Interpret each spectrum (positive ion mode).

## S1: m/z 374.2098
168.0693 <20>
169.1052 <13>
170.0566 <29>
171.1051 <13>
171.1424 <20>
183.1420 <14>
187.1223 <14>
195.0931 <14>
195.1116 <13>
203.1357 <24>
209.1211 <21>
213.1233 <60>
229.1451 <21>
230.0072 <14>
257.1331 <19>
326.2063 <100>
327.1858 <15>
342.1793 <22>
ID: Neutral losses: CH4S to 326.2063. Retention time: 3.4 min.

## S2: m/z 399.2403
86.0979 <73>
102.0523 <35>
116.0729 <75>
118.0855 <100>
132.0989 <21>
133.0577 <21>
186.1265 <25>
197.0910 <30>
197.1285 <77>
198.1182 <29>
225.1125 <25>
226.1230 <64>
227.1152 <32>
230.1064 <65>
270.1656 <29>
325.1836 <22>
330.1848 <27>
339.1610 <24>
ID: Small ions: 118.0855 C5H12NO2+, 86.0979 C5H12N+. Retention time: 3.2 min.

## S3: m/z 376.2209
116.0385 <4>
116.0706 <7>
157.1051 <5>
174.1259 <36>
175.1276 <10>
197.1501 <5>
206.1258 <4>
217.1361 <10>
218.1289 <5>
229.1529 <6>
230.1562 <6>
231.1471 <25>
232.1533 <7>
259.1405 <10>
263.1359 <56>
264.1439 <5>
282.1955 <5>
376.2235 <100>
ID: Tentative composition C20H30N3O4+. Likely class: Carboxylic acids and derivatives. This scan alone may not settle the call. Estimated probability 0.86. Retention time: 3.6 min.
Assigned peaks: 376.2235: C20H30N3O4+ (precursor) | 282.1955: C18H24N3+ (C2H6O4 lost) | 263.1359: C14H19N2O3+ | 231.1471: C14H19N2O+ | 230.1562: C15H20NO+ | 229.1529: C11H21N2O3+ | 218.1289: C12H16N3O+ | 174.1259: C12H16N+ | 116.0706: C5H10NO2+

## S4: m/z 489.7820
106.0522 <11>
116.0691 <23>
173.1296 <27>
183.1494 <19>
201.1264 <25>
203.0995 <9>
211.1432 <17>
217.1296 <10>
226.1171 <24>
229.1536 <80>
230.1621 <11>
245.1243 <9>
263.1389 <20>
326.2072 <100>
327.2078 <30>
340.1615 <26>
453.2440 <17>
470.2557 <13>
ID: Small ions: 116.0691 C5H10NO2+. Retention time: 3.3 min.

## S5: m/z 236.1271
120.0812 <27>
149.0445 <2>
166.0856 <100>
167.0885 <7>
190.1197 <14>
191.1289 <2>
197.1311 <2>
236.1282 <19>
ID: Tentative composition C13H18NO3+. Estimated probability 0.81. Retention time: 3.5 min.
Structure candidates for C13H17NO3 [M+H]+, most likely first: 0.29 2-(2-methylpropanoylamino)-3-phenylpropanoic acid, CC(C)C(=O)NC(Cc1ccccc1)C(=O)O | 0.16 Phe-C4:0, CCCC(=O)NC(Cc1ccccc1)C(=O)O | 0.55 something else
Assigned peaks: 236.1282: C13H18NO3+ (precursor) | 166.0856: C9H12NO2+ (C4H6O lost) | 120.0812: C8H10N+

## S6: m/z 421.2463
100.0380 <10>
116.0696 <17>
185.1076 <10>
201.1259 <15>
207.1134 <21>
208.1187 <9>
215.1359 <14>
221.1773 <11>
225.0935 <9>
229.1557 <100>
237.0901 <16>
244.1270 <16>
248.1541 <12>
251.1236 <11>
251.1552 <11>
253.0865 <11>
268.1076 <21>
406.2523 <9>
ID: C21H33N4O5+; most likely C21H32N4O5 as [M+H]+. No structure assigned. This scan alone may not settle the call. Estimated probability 0.73. Retention time: 3.7 min.
Assigned peaks: 244.1270: C10H18N3O4+ | 207.1134: C11H15N2O2+ | 201.1259: C14H17O+ | 185.1076: C12H13N2+ | 116.0696: C5H10NO2+

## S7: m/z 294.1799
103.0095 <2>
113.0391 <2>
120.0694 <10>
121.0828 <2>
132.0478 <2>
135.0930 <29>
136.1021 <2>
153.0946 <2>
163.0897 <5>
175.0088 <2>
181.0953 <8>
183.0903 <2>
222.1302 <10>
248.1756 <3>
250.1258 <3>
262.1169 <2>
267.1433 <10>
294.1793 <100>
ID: Tentative composition C15H24N3O3+. Estimated probability 0.55. Retention time: 3.6 min.
Assigned peaks: 294.1793: C15H24N3O3+ (precursor) | 248.1756: C14H22N3O+ (CH2O2 lost) | 183.0903: C12H11N2+ | 181.0953: C9H13N2O2+ | 135.0930: C8H11N2+ | 113.0391: C9H5+

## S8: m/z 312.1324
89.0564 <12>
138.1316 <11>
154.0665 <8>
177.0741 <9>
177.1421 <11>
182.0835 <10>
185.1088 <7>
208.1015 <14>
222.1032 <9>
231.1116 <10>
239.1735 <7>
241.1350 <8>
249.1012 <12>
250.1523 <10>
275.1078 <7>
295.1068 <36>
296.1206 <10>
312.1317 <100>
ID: Tentative composition C17H18N3O3+. This scan alone may not settle the call. Estimated probability 0.80. Retention time: 3.6 min.
Assigned peaks: 312.1317: C17H18N3O3+ (precursor) | 295.1068: C17H15N2O3+ (NH3 lost) | 249.1012: C16H13N2O+ (CH5NO2 lost) | 241.1350: C15H17N2O+ (C2HNO2 lost) | 231.1116: C13H15N2O2+ (C4H3NO lost) | 222.1032: C14H12N3+ (C3H6O3 lost) | 185.1088: C12H13N2+ | 154.0665: C11H8N+

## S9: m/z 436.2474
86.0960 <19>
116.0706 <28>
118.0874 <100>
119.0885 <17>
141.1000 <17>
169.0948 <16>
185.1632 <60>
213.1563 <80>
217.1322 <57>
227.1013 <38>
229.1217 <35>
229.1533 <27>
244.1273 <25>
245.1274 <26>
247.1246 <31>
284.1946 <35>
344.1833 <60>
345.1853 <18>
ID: Small ions: 118.0874 C5H12NO2+, 116.0706 C5H10NO2+, 86.0960 C5H12N+. Retention time: 3.4 min.

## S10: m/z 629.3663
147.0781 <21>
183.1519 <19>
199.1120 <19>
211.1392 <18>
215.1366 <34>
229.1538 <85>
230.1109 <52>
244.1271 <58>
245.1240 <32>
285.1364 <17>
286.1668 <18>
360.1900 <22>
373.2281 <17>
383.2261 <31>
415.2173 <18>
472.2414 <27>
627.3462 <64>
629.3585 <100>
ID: C32H49N6O7+; most likely C32H48N6O7 as [M+H]+. No structure assigned. This scan alone may not settle the call. Estimated probability 0.85. Retention time: 3.4 min.
Structure candidates for C32H48N6O7 [M+H]+, most likely first: 0.27 CCC(C)C(NC(=O)C1CCCN1C(=O)C(Cc1ccccc1)NC(=O)C1CCCN1C(=O)CN)C(=O)NC(C(=O)O)C(C)C | 0.03 CC(C)CC(NC(=O)C1CCCN1C(=O)C(Cc1ccccc1)NC(=O)C1CCCN1C(=O)CN)C(=O)NC(C(=O)O)C(C)C (in silico) | 0.70 something else
Assigned peaks: 629.3585: C32H49N6O7+ (precursor) | 472.2414: C25H34N3O6+ | 373.2281: C25H29N2O+ | 245.1240: C9H17N4O4+ | 229.1538: C11H21N2O3+ | 211.1392: C6H19N4O4+ | 199.1120: C14H15O+

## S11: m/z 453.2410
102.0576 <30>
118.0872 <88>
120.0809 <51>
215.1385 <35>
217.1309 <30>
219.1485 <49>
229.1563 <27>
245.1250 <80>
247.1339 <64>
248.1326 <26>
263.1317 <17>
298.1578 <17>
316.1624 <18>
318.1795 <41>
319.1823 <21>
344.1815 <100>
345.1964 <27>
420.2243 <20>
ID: Small ions: 118.0872 C5H12NO2+. Formula candidates: C23H37N2O5S+ (score 0.30, explains 95%). Retention time: 3.5 min.

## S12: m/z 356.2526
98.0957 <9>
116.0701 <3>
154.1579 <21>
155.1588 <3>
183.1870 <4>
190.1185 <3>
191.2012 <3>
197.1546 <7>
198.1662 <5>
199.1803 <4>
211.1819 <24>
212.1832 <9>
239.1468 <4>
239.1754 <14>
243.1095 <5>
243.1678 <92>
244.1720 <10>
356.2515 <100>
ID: C18H34N3O4+; most likely C18H33N3O4 as [M+H]+. No structure assigned. This scan alone may not settle the call. Estimated probability 0.73. Retention time: 3.3 min.
Assigned peaks: 356.2515: C18H34N3O4+ (precursor) | 243.1678: C12H23N2O3+ | 239.1754: C13H23N2O2+ | 211.1819: C12H23N2O+ | 199.1803: C11H23N2O+ | 197.1546: C12H21O2+ | 183.1870: C11H23N2+ | 154.1579: C10H20N+ | 98.0957: C6H12N+

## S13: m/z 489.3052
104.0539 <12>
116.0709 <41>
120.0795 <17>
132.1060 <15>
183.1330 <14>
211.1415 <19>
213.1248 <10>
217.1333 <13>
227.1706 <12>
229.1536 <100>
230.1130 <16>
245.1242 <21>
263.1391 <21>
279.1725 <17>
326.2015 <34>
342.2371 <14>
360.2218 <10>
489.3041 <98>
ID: Tentative composition C26H41N4O5+. This scan alone may not settle the call. Estimated probability 0.89. Retention time: 3.4 min.
Assigned peaks: 489.3041: C26H41N4O5+ (precursor) | 342.2371: C17H32N3O4+ | 263.1391: C14H19N2O3+ | 245.1242: C9H17N4O4+ | 230.1130: C9H16N3O4+ | 229.1536: C11H21N2O3+ | 217.1333: C13H17N2O+ | 120.0795: C8H10N+ | 116.0709: C5H10NO2+

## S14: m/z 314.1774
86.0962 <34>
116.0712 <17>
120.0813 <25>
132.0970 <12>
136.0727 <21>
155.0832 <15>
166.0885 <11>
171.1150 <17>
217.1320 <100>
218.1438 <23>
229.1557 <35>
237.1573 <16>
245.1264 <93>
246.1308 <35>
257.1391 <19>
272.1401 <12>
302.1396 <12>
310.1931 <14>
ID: Small ions: 116.0712 C5H10NO2+, 86.0962 C5H12N+. Retention time: 3.1 min.

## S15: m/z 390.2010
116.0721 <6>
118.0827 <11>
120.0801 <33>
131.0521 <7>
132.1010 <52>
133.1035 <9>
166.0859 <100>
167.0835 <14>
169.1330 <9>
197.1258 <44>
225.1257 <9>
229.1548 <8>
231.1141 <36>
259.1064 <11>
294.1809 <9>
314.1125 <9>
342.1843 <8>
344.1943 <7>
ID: Tentative composition C20H28N3O5+. Estimated probability 0.59. Retention time: 3.4 min.
Assigned peaks: 344.1943: C19H26N3O3+ (CH2O2 lost) | 342.1843: C19H24N3O3+ (CH4O2 lost) | 294.1809: C15H24N3O3+ (C5H4O2 lost) | 259.1064: C14H15N2O3+ | 229.1548: C11H21N2O3+ | 197.1258: C10H17N2O2+ | 169.1330: C9H17N2O+ | 167.0835: C13H11+ | 166.0859: C9H12NO2+ | 132.1010: C6H14NO2+ | 120.0801: C8H10N+ | 116.0721: C5H10NO2+

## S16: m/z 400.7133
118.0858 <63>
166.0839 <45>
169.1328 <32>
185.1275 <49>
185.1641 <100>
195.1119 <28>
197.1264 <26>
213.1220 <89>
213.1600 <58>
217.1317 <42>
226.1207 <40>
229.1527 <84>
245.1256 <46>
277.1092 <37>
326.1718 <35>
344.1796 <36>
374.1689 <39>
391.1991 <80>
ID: Small ions: 118.0858 C5H12NO2+. Retention time: 3.4 min.

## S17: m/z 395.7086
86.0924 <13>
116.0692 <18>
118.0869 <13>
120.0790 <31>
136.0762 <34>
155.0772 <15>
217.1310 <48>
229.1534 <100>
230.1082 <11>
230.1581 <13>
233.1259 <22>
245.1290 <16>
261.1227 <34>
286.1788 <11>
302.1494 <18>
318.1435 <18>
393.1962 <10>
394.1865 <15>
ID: Small ions: 118.0869 C5H12NO2+, 116.0692 C5H10NO2+. Retention time: 3.4 min.

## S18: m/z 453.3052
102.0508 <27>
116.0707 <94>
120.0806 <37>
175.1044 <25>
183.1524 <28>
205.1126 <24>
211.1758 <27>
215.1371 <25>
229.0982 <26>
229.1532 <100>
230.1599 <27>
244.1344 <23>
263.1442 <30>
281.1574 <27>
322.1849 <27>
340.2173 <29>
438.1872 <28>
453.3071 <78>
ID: Tentative composition C23H41N4O5+. This scan alone may not settle the call. Estimated probability 0.77. Retention time: 3.2 min.
Assigned peaks: 453.3071: C23H41N4O5+ (precursor) | 281.1574: C13H21N4O3+ | 244.1344: C15H18NO2+ | 229.1532: C11H21N2O3+ | 215.1371: C10H19N2O3+ | 120.0806: C8H10N+ | 116.0707: C5H10NO2+

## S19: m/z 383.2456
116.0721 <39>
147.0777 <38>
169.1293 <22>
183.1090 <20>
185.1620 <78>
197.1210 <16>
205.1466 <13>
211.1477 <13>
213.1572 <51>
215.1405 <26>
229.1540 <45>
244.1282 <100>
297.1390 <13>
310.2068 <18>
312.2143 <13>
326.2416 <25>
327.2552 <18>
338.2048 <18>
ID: Small ions: 116.0721 C5H10NO2+. Retention time: 3.2 min.

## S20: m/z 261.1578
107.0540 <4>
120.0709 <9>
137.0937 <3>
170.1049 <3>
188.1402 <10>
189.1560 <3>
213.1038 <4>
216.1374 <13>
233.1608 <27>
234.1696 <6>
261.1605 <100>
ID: Tentative composition C15H21N2O2+. Retention time: 3.5 min.

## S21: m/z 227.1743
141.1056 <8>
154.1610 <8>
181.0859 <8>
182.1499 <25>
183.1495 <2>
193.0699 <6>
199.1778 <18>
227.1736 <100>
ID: Composition C12H23N2O2+; not identified further. This scan alone may not settle the call. Retention time: 3.4 min.

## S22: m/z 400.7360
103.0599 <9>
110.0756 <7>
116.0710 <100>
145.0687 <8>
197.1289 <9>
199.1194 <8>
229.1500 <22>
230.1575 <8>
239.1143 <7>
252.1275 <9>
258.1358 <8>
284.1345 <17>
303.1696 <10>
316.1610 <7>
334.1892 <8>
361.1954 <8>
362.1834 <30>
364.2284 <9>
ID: Small ions: 116.0710 C5H10NO2+. Retention time: 3.7 min.

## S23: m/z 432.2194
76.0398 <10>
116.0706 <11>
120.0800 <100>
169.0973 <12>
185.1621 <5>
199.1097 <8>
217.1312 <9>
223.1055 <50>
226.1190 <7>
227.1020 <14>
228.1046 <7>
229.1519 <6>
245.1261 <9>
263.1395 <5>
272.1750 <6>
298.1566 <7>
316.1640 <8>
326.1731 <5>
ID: Small ions: 116.0706 C5H10NO2+, 76.0398 C2H6NO2+. Retention time: 3.4 min.

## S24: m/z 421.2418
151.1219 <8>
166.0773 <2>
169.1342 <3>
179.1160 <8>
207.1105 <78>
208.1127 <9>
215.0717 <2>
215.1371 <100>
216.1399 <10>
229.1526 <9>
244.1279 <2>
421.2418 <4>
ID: C21H33N4O5+; most likely C21H32N4O5 as [M+H]+. No structure assigned. Estimated probability 0.81. Retention time: 3.6 min.
Assigned peaks: 421.2418: C21H33N4O5+ (precursor) | 229.1526: C11H21N2O3+ | 215.1371: C10H19N2O3+ | 179.1160: C10H15N2O+ | 151.1219: C9H15N2+

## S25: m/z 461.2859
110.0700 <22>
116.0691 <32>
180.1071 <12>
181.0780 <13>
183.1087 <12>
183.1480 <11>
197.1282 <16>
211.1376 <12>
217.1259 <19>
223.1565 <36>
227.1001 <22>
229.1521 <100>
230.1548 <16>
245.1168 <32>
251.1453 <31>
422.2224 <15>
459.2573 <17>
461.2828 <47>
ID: Small ions: 116.0691 C5H10NO2+. Retention time: 3.2 min.

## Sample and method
Species: Staphylococcus pasteuri
Instrument: maXis
Study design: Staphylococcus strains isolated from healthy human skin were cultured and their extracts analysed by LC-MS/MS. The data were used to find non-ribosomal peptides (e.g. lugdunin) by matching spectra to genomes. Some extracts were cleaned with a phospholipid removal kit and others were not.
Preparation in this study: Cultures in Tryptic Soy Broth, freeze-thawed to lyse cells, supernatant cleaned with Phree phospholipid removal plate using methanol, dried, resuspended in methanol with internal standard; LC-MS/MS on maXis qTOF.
Sample metadata: material: bacterial culture supernatant extract; medium: Tryptic Soy Broth; extract: methanol; setting: healthy human skin isolate
Data set: Staphylococcus healthy skin isolates
Repository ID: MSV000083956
